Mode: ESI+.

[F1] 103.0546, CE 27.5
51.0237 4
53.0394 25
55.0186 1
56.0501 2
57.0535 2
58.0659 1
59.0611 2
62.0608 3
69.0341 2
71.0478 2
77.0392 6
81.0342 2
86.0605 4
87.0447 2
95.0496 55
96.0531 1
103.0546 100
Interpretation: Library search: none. No formula scored well.

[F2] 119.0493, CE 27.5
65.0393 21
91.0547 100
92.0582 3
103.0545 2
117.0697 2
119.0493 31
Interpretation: The ion is C8H7O+.
Candidates, with the chance of each: Phenylacetic acid, O=C(O)Cc1ccccc1 as [M+H-H2O]+ 0.30; 4-ethenylidenecyclohexa-2,5-dien-1-one, C=C=C1C=CC(=O)C=C1 as [M+H]+ 0.04; other 0.66
Annotated peaks: 119.0493: C8H7O+ precursor; 91.0547: C7H7+ loss of CO; 65.0393: C5H5+ loss of C3H2O

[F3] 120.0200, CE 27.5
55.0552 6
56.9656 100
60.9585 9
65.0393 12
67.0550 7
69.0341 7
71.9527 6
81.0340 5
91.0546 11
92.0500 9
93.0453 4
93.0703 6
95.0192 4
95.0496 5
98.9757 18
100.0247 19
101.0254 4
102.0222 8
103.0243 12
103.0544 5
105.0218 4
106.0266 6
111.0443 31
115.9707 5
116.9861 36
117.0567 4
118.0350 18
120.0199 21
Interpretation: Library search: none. No formula scored well.

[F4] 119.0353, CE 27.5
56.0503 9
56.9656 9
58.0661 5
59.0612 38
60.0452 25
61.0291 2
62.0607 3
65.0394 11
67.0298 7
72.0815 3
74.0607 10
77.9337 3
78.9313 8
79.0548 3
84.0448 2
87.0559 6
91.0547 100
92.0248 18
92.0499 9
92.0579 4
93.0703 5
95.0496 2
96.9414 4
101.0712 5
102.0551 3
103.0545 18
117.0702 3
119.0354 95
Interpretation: Tentative composition C5H3N4+. The call may need more than this one scan. Much of the strong signal is not assigned to this ion.

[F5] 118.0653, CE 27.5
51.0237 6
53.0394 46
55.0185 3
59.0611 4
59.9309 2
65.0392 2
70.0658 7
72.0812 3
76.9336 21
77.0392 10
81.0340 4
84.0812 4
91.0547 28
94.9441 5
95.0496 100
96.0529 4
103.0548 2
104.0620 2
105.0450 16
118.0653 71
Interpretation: Tentative composition C8H8N+.

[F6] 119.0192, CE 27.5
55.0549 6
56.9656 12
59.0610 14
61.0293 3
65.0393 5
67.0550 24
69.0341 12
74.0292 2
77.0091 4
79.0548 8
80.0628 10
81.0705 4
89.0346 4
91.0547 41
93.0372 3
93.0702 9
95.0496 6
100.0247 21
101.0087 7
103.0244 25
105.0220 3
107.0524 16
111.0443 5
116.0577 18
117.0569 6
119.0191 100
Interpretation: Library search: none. No formula scored well. Losses from the precursor: H2O to 101.0087.

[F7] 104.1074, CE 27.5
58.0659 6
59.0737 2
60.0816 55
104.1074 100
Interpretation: Likely Choline, C[N+](C)(C)CCO (C5H14NO, [M]+). Likely class: Organonitrogen compounds.
Candidates for C5H14NO [M]+, with the chance of each: Choline, C[N+](C)(C)CCO 0.80; other 0.20
Annotated peaks: 104.1074: C5H14NO+ precursor; 60.0816: C3H10N+ protonated trimethylamine; 58.0659: C3H8N+ dimethyliminium

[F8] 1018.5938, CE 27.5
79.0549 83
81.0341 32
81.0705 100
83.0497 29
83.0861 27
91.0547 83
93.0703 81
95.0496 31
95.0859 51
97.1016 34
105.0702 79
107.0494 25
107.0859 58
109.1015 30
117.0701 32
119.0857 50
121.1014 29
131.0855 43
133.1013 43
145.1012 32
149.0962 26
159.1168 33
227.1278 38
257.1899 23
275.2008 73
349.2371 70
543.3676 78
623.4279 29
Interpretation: Tentative composition C51H88NO19+.
Annotated peaks: 349.2371: C21H33O4+; 275.2008: C18H27O2+; 257.1899: C18H25O+; 227.1278: C12H19O4+; 159.1168: C12H15+; 149.0962: C10H13O+; 145.1012: C11H13+; 133.1013: C10H13+; 131.0855: C10H11+; 121.1014: C9H13+; 119.0857: C9H11+; 117.0701: C9H9+; 109.1015: C8H13+; 107.0859: C8H11+; 107.0494: C7H7O+; 105.0702: C8H9+; 97.1016: C7H13+; 95.0859: C7H11+; 95.0496: C6H7O+; 93.0703: C7H9+; 91.0547: C7H7+; 83.0861: C6H11+; 83.0497: C5H7O+; 81.0705: C6H9+; 81.0341: C5H5O+; 79.0549: C6H7+

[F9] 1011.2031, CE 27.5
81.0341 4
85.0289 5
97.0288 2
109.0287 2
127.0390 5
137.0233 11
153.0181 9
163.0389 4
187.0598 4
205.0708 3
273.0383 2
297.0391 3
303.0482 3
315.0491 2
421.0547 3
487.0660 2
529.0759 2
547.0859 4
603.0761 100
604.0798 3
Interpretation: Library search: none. No formula scored well. Fragments with one fitting formula: 127.0390 C6H7O3+, 85.0289 C4H5O2+.

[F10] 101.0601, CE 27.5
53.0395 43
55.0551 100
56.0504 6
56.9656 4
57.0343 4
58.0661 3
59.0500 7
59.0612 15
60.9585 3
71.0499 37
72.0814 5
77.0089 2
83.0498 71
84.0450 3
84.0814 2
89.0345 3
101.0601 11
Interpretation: Tentative composition C5H9O2+.
Annotated peaks: 101.0601: C5H9O2+ precursor; 83.0498: C5H7O+ loss of H2O; 71.0499: C4H7O+ loss of CH2O; 59.0500: C3H7O+ loss of C2H2O; 57.0343: C3H5O+ loss of C2H4O; 55.0551: C4H7+ loss of CH2O2; 53.0395: C4H5+ loss of CH4O2

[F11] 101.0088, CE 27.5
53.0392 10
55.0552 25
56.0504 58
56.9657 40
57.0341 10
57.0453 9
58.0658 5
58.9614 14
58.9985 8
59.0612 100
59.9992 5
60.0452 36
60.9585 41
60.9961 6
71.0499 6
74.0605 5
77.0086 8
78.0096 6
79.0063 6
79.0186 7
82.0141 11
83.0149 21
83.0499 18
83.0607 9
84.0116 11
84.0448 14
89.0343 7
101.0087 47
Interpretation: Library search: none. No formula scored well. Losses from the precursor: C3H6 to 58.9614.

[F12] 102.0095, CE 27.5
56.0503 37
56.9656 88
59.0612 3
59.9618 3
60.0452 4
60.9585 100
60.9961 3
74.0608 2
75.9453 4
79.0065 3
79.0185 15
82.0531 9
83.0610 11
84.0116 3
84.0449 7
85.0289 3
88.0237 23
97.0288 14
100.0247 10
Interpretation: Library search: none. No formula scored well.

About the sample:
Source given for the study: Vachellia farnesiana
Instrument: Q Exactive
Title: Reference metabolome of Vachellia farnesiana, several tissues, redundant spectra removed
